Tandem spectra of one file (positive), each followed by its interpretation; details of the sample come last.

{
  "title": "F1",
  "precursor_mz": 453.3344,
  "peaks": {"187.037": [999, "C9H8NaO3+"], "188.040": 107, "205.047": 32, "453.334": [110, "precursor"]}
}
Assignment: Best ion formula, uncertain: C28H46NaO3+. Confidence 0.58. Eluted at 641 s.
Structure candidates for C28H46O3 [M+Na]+, most likely first: Cc1c(O)cc2c(c1C=O)OC(C)(CCCC(C)CCCC(C)CCCC(C)C)CC2 (0.11); Cc1cc(O)c(C=O)c2c1OC(C)(CCCC(C)CCCC(C)CCCC(C)C)CC2 (0.10); CC(=O)c1c(O)ccc2c1OC(C)(CCCC(C)CCCC(C)CCCC(C)C)CC2 (0.06); CC(=O)c1cc2c(cc1O)OC(C)(CCCC(C)CCCC(C)CCCC(C)C)CC2 (0.04); something else (0.69)

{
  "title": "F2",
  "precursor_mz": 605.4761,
  "peaks": {"95.086": [40, "C7H11+"], "127.113": [92, "C8H15O+"], "183.175": [130, "C12H23O+"], "383.316": [306, "C23H43O4+"], "384.320": 69, "405.300": 169, "406.301": 42, "439.379": [154, "C27H51O4+"], "461.359": [103, "C27H50NaO4+"], "605.474": [999, "precursor"]}
}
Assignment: Best ion formula, uncertain: C35H66NaO6+. A better scan would help confirm this. Confidence 0.74. Eluted at 742 s.

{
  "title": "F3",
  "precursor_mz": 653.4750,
  "peaks": {"317.209": [60, "C18H30NaO3+"], "319.221": 14, "335.216": 14, "335.257": 16, "339.290": [19, "C21H39O3+"], "373.238": [39, "C23H33O4+"], "375.250": [24, "C21H36NaO4+"], "650.509": 13, "651.515": 26, "653.475": [999, "precursor"]}
}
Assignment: Best ion formula, uncertain: C39H66NaO6+. Eluted at 632 s.

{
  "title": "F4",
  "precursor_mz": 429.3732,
  "peaks": {"137.096": [47, "C9H13O+"], "149.096": [67, "C10H13O+"], "163.112": [95, "C11H15O+"], "164.083": [186, "C10H12O2+•"], "165.091": [999, "C10H13O2+"], "166.095": 115, "177.091": [96, "C11H13O2+"], "191.107": [95, "C12H15O2+"], "205.123": [132, "C13H17O2+"], "429.373": [66, "precursor"]}
}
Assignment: Likely formula C29H48O2 ([M+H]+, ion C29H49O2+). Class: Prenol lipids. Confidence 0.74. Eluted at 669 s.
Structure candidates for C29H48O2 [M+H]+, most likely first: C=C(C)CCCC(C)CCCC(C)CCCC1(C)CCc2c(C)c(O)c(C)c(C)c2O1 (0.30); C=C(C)C(CCC(C)CCCC(C)C)CCC1(C)CCc2c(C)c(O)c(C)c(C)c2O1 (0.03); something else (0.67)

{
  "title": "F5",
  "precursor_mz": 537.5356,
  "peaks": {"281.295": [159, "C18H37N2+"], "282.280": [999, "C18H36NO+"], "283.283": 216, "299.306": [195, "C18H39N2O+"], "300.308": 36}
}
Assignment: Tentatively N-[2-(hexadecanoylamino)ethyl]hexadecanamide, CCCCCCCCCCCCCCCC(=O)NCCNC(=O)CCCCCCCCCCCCCCC or a related isomer (C34H68N2O2, [M+H]+). Class: Fatty Acyls. Confidence 0.68. Eluted at 717 s.
Structure candidates for C34H68N2O2 [M+H]+, most likely first: N-[2-(hexadecanoylamino)ethyl]hexadecanamide, CCCCCCCCCCCCCCCC(=O)NCCNC(=O)CCCCCCCCCCCCCCC (0.68); something else (0.32)

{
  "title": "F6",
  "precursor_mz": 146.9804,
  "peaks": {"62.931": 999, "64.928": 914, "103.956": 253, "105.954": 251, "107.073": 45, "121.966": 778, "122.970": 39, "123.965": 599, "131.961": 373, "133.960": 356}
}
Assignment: Reads as inorganic or metal-containing ion. Confidence 0.80. Eluted at 790 s.

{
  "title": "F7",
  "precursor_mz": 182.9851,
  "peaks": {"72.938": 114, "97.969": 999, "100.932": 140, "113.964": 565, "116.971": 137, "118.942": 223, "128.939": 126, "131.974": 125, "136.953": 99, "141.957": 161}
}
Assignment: Reads as inorganic or metal-containing ion. Confidence 0.80. Eluted at 807 s.

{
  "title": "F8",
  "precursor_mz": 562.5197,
  "peaks": {"250.253": [85, "C17H32N+"], "262.253": [999, "C18H32N+"], "263.256": 222, "280.263": [196, "C18H34NO+"], "544.510": 39}
}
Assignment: Probably Cer 36:3;O2, C36H67NO3, as [M+H]+. Confidence 0.77. Eluted at 661 s.

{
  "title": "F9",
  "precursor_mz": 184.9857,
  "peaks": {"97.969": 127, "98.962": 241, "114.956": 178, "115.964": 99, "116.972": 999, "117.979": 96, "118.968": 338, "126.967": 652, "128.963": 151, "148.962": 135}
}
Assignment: Reads as inorganic or metal-containing ion. Confidence 0.80. Eluted at 794 s.

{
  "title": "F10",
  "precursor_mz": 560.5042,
  "peaks": {"94.065": 30, "250.254": [89, "C17H32N+"], "262.253": [999, "C18H32N+"], "263.256": 216, "280.263": [189, "C18H34NO+"], "542.493": 35}
}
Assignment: A weak lead: Cer 36:4;O2, C36H65NO3, [M+H]+. Confidence 0.51. Eluted at 637 s.

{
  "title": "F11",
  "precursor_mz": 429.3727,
  "peaks": {"149.096": [116, "C10H13O+"], "163.112": [178, "C11H15O+"], "165.091": [999, "C10H13O2+"], "166.094": 122, "175.112": [59, "C12H15O+"], "177.091": [200, "C11H13O2+"], "191.106": [151, "C12H15O2+"], "205.122": [165, "C13H17O2+"], "219.138": [86, "C14H19O2+"], "429.373": [169, "precursor"]}
}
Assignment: Likely formula C29H48O2 ([M+H]+, ion C29H49O2+). Class: Prenol lipids. Confidence 0.73. Eluted at 634 s.
Structure candidates for C29H48O2 [M+H]+, most likely first: C=C(C)CCCC(C)CCCC(C)CCCC1(C)CCc2c(C)c(O)c(C)c(C)c2O1 (0.30); C=C(C)C(CCC(C)CCCC(C)C)CCC1(C)CCc2c(C)c(O)c(C)c(C)c2O1 (0.03); something else (0.67)

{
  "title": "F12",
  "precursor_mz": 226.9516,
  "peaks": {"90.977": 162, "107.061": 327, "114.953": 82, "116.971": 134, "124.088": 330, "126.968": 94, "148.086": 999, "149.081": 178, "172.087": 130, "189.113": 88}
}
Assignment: Reads as inorganic or metal-containing ion. A better scan would help confirm this. Confidence 0.78. Eluted at 792 s.

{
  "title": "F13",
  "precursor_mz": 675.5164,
  "peaks": {"237.147": [227, "C12H22NaO3+"], "239.163": [70, "C14H23O3+"], "439.382": 66, "455.370": [48, "C25H52NaO5+"], "475.339": [115, "C27H48NaO5+"], "476.342": 79, "477.354": [115, "C27H50NaO5+"], "478.360": 63, "673.501": 79, "675.517": [999, "precursor"]}
}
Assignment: Best ion formula, uncertain: C39H72NaO7+. Eluted at 700 s.

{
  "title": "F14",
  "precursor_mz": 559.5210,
  "peaks": {"91.055": 34, "97.102": 42, "121.065": [999, "C8H9O+"], "122.070": 34, "123.041": 36, "138.092": [320, "C8H12NO+"], "237.107": 40, "557.377": 35, "557.507": 38, "559.520": [759, "precursor"]}
}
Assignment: Best ion formula, uncertain: C36H67N2O2+. Class: Phenols. Confidence 0.72. Eluted at 738 s.
Structure candidates for C36H66N2O2 [M+H]+, most likely first: 1-heptacosyl-3-[2-(4-hydroxyphenyl)ethyl]urea, CCCCCCCCCCCCCCCCCCCCCCCCCCCNC(=O)NCCc1ccc(O)cc1 (0.22); something else (0.78)

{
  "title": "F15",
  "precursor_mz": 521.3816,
  "peaks": {"109.102": [59, "C8H13+"], "127.112": [380, "C8H15O+"], "155.143": [211, "C10H19O+"], "327.253": [339, "C19H35O4+"], "328.257": 93, "349.234": [122, "C19H34NaO4+"], "355.285": [714, "C21H39O4+"], "356.288": 167, "377.265": [249, "C21H38NaO4+"], "521.381": [999, "precursor"]}
}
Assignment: Best ion formula, uncertain: C29H54NaO6+. Eluted at 646 s.

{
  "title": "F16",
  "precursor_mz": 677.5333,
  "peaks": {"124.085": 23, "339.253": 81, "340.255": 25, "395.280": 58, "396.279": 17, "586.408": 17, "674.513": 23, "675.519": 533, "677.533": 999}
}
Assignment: Reads as inorganic or metal-containing ion. Confidence 0.80. Eluted at 642 s.

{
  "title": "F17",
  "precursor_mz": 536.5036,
  "peaks": {"137.060": 36, "250.253": [78, "C17H32N+"], "256.266": 41, "262.253": [999, "C18H32N+"], "263.256": 194, "280.263": [180, "C18H34NO+"], "281.269": 35, "282.279": [230, "C18H36NO+"], "283.283": 35, "518.492": 37}
}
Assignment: A weak lead: Cer 34:2;O2, C34H65NO3, [M+H]+. Confidence 0.53. Eluted at 659 s.

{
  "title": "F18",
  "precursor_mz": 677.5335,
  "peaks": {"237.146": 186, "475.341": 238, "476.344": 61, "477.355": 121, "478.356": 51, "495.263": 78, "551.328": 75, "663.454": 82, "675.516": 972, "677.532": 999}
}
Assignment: Best ion formula, uncertain: C39H74NaO7+. Eluted at 710 s.

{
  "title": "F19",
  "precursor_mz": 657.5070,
  "peaks": {"319.227": [12, "C20H31O3+"], "321.240": [122, "C18H34NaO3+"], "322.246": 27, "337.275": [22, "C21H37O3+"], "338.279": 13, "377.267": 28, "460.303": 14, "655.441": 13, "655.513": 12, "657.506": [999, "precursor"]}
}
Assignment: Best ion formula, uncertain: C39H70NaO6+. Eluted at 669 s.

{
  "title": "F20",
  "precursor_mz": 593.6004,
  "peaks": {"137.061": 30, "309.327": [308, "C20H41N2+"], "310.312": [999, "C20H40NO+"], "311.313": 232, "312.317": 39, "327.338": [277, "C20H43N2O+"], "328.338": 53, "590.429": 33, "593.595": [92, "precursor"]}
}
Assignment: Likely CCCCCCCCCCCCCCCCCC(=O)NCCNC(=O)CCCCCCCCCCCCCCCCC or a close isomer (C38H76N2O2, [M+H]+). Class: Fatty Acyls. Confidence 0.75. Eluted at 707 s.
Structure candidates for C38H76N2O2 [M+H]+, most likely first: CCCCCCCCCCCCCCCCCC(=O)NCCNC(=O)CCCCCCCCCCCCCCCCC (0.75); something else (0.25)

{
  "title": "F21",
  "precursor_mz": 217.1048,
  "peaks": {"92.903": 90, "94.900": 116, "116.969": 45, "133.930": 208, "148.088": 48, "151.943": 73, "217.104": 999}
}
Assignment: Reads as inorganic or metal-containing ion. Confidence 0.80. Eluted at 683 s.

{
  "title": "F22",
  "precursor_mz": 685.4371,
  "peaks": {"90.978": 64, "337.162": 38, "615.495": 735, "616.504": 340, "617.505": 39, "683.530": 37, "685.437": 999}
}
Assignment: The ion is C42H63NaO4P+. Another ion of the same compound would help confirm this. Much of the strong signal is not assigned to this ion. Eluted at 722 s.

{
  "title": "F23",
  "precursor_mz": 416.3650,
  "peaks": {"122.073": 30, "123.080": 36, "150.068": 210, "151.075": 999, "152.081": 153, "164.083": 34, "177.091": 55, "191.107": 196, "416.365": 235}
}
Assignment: Ranked ion formulas (unconfirmed): C24H51NO2P+ 0.11. Eluted at 652 s.

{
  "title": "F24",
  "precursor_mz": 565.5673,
  "peaks": {"281.295": [184, "C18H37N2+"], "282.280": [859, "C18H36NO+"], "283.282": 157, "299.306": [182, "C18H39N2O+"], "309.327": [203, "C20H41N2+"], "310.312": [999, "C20H40NO+"], "311.314": 170, "327.338": [216, "C20H43N2O+"], "328.341": 92, "565.569": [104, "precursor"]}
}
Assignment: Tentatively N-[2-(hexadecanoylamino)ethyl]octadecanamide, CCCCCCCCCCCCCCCCCC(=O)NCCNC(=O)CCCCCCCCCCCCCCC or a related isomer (C36H72N2O2, [M+H]+). Class: Fatty Acyls. Confidence 0.52. Eluted at 781 s.
Structure candidates for C36H72N2O2 [M+H]+, most likely first: N-[2-(hexadecanoylamino)ethyl]octadecanamide, CCCCCCCCCCCCCCCCCC(=O)NCCNC(=O)CCCCCCCCCCCCCCC (0.43); something else (0.57)

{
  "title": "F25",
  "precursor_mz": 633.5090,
  "peaks": {"109.102": 274, "227.130": 260, "277.216": [357, "C18H29O2+"], "279.231": 315, "337.273": [999, "C21H37O3+"], "338.276": 328, "353.269": [407, "C21H37O4+"], "615.498": [671, "C39H67O5+ loss of H2O"], "630.481": 449, "631.485": 381}
}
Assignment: Best ion formula, uncertain: C39H69O6+. Eluted at 651 s.

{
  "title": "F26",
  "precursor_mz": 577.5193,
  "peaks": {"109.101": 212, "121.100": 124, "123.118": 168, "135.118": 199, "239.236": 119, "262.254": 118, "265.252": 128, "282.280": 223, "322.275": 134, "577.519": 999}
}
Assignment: The ion is C37H69O4+. Eluted at 658 s.

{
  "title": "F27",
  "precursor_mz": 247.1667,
  "peaks": {"107.061": [70, "C6H7N2+"], "124.087": [999, "C6H10N3+"], "125.089": 82, "148.087": [232, "C8H10N3+ loss of C4H9N3"], "149.088": 34, "165.114": [111, "C8H13N4+ loss of C4H6N2"], "189.112": 43}
}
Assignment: Best ion formula, uncertain: C12H19N6+. Confidence 0.74. Eluted at 793 s.

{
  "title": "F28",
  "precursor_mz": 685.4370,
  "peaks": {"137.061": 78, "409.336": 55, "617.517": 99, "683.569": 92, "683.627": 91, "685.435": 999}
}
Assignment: Reads as siloxane background ion. A better scan would help confirm this. Confidence 0.93. Eluted at 753 s.

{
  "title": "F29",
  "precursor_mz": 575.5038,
  "peaks": {"81.070": [102, "C6H9+"], "95.086": [177, "C7H11+"], "109.101": [171, "C8H13+"], "137.132": [116, "C10H17+"], "263.238": [192, "C18H31O+"], "296.260": 129, "310.312": 131, "324.293": 101, "573.448": 129, "575.503": [999, "precursor"]}
}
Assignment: Likely formula C37H68O5 ([M+H-H2O]+, ion C37H67O4+). Confidence 0.74. Eluted at 634 s.

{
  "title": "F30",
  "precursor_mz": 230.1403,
  "peaks": {"84.961": 273, "107.061": [410, "C6H7N2+"], "124.086": [999, "C6H10N3+"], "148.087": [334, "C8H10N3+ loss of C4H6N2"], "149.082": [174, "C7H9N4+ loss of C5H7N"], "156.889": 221, "160.923": 101, "174.898": 107, "189.114": [102, "C10H13N4+ loss of C2H3N"], "230.140": [888, "precursor"]}
}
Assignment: Best ion formula, uncertain: C12H16N5+. A better scan would help confirm this. Confidence 0.88. Eluted at 799 s.

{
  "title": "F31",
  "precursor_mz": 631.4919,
  "peaks": {"169.125": 32, "173.130": 28, "261.226": 30, "319.226": [65, "C20H31O3+"], "337.272": [61, "C19H38NaO3+"], "339.288": [50, "C19H40NaO3+"], "375.250": [29, "C21H36NaO4+"], "615.487": 32, "629.471": 160, "631.492": [999, "precursor"]}
}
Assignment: The ion is C37H68NaO6+. Class: Glycerolipids. A better scan would help confirm this. Confidence 0.98. Eluted at 645 s.

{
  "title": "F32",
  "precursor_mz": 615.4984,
  "peaks": {"119.087": 80, "133.103": 66, "161.133": [73, "C12H17+"], "163.148": [62, "C12H19+"], "175.148": [61, "C13H19+"], "479.371": 138, "523.451": [84, "C36H59O2+ loss of C3H8O3"], "597.487": [102, "C39H65O4+ loss of H2O"], "598.492": 63, "615.498": [999, "precursor"]}
}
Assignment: Best ion formula, uncertain: C39H67O5+. Confidence 0.84. Eluted at 627 s.

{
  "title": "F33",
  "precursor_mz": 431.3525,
  "peaks": {"151.076": [358, "C9H11O2+"], "163.112": [159, "C11H15O+"], "165.055": [206, "C9H9O3+"], "165.091": [999, "C10H13O2+"], "167.070": [990, "C9H11O3+"], "177.091": [205, "C11H13O2+"], "191.106": [176, "C12H15O2+"], "193.086": [145, "C11H13O3+"], "205.122": [164, "C13H17O2+"], "207.102": [155, "C12H15O3+"]}
}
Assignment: Best ion formula, uncertain: C28H47O3+. A better scan would help confirm this. Confidence 0.70. Eluted at 641 s.
Structure candidates for C28H46O3 [M+H]+, most likely first: CC1=C(C)C2=C(CCC(C)(CCCC(C)CCCC(C)CCCC(C)C)O2)C(=O)C1=O (0.07); CC(=CCC1=C(O)C(C)=C(C)C(=O)C1=O)CCCC(C)CCCC(C)CCCC(C)C (0.04); Cc1c(O)cc2c(c1C)OC(C)(CCCC(C)CCCC(C)CCCC(C)C)CC2=O (0.03); something else (0.86)

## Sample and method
Source given for the study: food metagenome
Instrument: maXis
Preparation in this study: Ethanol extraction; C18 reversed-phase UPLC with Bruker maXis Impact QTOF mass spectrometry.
Method: C18 RP-UPLC, Bruker maXis Impact QTOF
Material: food
Extract: ethanol
Title: ONR - Human Diet - QTOF
